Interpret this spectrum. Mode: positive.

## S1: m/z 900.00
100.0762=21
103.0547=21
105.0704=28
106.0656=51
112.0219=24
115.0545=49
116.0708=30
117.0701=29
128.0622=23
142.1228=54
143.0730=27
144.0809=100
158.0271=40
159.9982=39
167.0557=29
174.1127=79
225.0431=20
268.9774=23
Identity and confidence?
By mass alone: 174.1127 C8H16NO3+, 144.0809 C10H10N+, 142.1228 C8H16NO+, 117.0701 C9H9+, 116.0708 C5H10NO2+, 115.0545 C9H7+, 106.0656 C7H8N+, 105.0704 C8H9+, 103.0547 C8H7+, 100.0762 C5H10NO+. Retention 4.2 min.

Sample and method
Mass spectrometer: Q Exactive HF
Preparation in this study: Mixture of known natural product standards analysed on a Q Exactive HF with DDA MS/MS or all-ion fragmentation.
Sample: material: mixture of known natural products; run type: standard; method: all ion fragmentation (AIF), Q Exactive HF
Data set: DDA MS/MS and AIF of a mixture of known Natural Products.
